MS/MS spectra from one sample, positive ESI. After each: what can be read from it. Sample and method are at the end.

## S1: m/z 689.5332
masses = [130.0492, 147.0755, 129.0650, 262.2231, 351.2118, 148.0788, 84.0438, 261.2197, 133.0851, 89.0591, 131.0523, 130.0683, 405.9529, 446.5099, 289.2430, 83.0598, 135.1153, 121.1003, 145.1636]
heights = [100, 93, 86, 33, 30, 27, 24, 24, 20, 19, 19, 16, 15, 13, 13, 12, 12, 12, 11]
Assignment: Small ions: 130.0492 C5H8NO3+, 89.0591 C4H9O2+. No confident formula. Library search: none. Elutes at 7.8 min. CE 27.

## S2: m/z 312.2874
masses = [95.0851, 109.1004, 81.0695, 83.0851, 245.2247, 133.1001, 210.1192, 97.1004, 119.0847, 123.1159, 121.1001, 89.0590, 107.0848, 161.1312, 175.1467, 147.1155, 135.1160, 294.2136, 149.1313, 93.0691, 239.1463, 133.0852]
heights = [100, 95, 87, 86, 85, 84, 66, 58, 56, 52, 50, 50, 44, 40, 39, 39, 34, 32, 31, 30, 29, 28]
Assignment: Best ion formula, uncertain: C19H38NO2+. This ion alone may not settle the call. Elutes at 7.8 min. CE 27.

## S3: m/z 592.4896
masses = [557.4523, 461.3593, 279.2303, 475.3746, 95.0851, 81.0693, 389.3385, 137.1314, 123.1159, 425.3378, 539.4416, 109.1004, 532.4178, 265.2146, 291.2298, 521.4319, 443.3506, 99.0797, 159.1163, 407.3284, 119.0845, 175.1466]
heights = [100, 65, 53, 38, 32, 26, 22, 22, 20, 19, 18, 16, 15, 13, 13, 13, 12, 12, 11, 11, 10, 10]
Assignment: Precursor loses H2O + NH3 to 557.4523. Peaks explained: 557.4523 C36H61O4+, 475.3746 C30H51O4+, 461.3593 C29H49O4+, 279.2303 C18H31O2+. Ion C36H66NO5+, likely [M+NH4]+ of C36H62O5; structure open. Elutes at 8.1 min. CE 27.
Structure candidates for C36H62O5 [M+NH4]+, most likely first: O=C(O)CCCCCCCC=CCC=CCCCCCOCCCCCC=CCC=CCCCCCCCC(=O)O (in silico), p=0.05 | CCC=CCC=CCC(O)CCCCCCCCC(=O)OC(CC=CCC=CCC)CCCCCCCCC(=O)O, p=0.05 | none of these, p=0.90

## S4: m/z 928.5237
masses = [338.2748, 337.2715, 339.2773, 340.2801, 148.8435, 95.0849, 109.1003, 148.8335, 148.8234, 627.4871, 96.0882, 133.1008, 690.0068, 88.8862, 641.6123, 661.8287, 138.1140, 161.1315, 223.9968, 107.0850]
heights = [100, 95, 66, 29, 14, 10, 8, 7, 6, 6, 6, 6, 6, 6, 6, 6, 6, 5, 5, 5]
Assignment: Small ions: 133.1008 C10H13+, 107.0850 C8H11+. No confident formula. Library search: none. Elutes at 7.8 min. CE 27.

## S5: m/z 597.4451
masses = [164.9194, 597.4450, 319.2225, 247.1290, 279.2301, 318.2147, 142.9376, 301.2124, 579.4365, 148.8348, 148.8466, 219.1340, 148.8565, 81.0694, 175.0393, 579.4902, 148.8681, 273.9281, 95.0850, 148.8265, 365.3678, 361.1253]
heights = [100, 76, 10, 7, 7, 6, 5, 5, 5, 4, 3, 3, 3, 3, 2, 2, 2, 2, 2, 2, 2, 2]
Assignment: Best ion formula, uncertain: C36H62NaO5+. This ion alone may not settle the call. Much of the strong signal is not assigned to this ion. Elutes at 8.1 min. CE 27.

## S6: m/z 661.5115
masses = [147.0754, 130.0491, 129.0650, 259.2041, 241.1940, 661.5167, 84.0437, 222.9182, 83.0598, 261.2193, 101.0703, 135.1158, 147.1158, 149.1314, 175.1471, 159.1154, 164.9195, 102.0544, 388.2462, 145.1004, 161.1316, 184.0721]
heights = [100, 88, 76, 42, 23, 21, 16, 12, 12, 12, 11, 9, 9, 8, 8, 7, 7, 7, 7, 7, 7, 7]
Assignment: Fragment formulas: 147.0754 C5H11N2O3+, 130.0491 C5H8NO3+. Ion C39H69N2O6+, likely [M+H]+ of C39H68N2O6; structure open. Elutes at 7.9 min. CE 27.
Structure candidates for C39H68N2O6 [M+H]+, most likely first: CCC=CCC=CCC=CC(CCCCCCC(=O)NC(CCC(N)=O)C(=O)O)OC(=O)CCCCCCCCCCCCCCC (in silico), p=0.08 | CCCCCCCCCCCCCCCC(=O)OC(C)C=CCC=CCC=CCCCCCCCC(=O)NC(CCC(N)=O)C(=O)O (in silico), p=0.05 | CCC=CCC=CC(C=CCCCCCCCC(=O)NC(CCC(N)=O)C(=O)O)OC(=O)CCCCCCCCCCCCCCC (in silico), p=0.03 | none of these, p=0.84

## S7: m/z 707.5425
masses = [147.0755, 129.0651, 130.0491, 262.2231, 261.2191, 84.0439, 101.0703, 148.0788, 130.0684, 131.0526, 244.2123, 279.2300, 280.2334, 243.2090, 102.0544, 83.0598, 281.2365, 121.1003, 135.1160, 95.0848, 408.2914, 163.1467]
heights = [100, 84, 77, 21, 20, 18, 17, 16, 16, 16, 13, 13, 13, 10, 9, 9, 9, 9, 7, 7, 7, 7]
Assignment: Small ions: 102.0544 C4H8NO2+, 101.0703 C4H9N2O+. No confident formula. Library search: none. Elutes at 7.8 min. CE 27.

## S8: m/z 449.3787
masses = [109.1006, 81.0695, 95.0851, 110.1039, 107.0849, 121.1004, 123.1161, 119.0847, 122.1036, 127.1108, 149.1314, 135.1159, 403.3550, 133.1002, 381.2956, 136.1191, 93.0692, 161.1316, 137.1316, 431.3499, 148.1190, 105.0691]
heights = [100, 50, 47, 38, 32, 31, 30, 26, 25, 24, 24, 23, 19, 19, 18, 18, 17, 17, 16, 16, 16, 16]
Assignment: Ion C28H50NO3+, likely [M+NH4]+ of C28H46O3; structure open. What was isolated is the M+1 isotope of that ion. Elutes at 7.9 min. CE 27.

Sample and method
Sample origin: Helicoverpa armigera
MS platform: Thermo Fusion Tribrid Orbitrap
This injection: treatment: artificial diet with rCanPI-7 protease inhibitor; material: whole larvae; time: late response (48 h); method: positive mode; medium: artificial diet; chromatography: Reversed phase; ACQUITY UPLC HSS T3 (100 x 2.1mm,1.8um)
Dataset: Metabolic and Lipidomic Trade-offs in Helicoverpa armigera: Dynamics Under Plant Protease Inhibitor-Induced Stress
Repository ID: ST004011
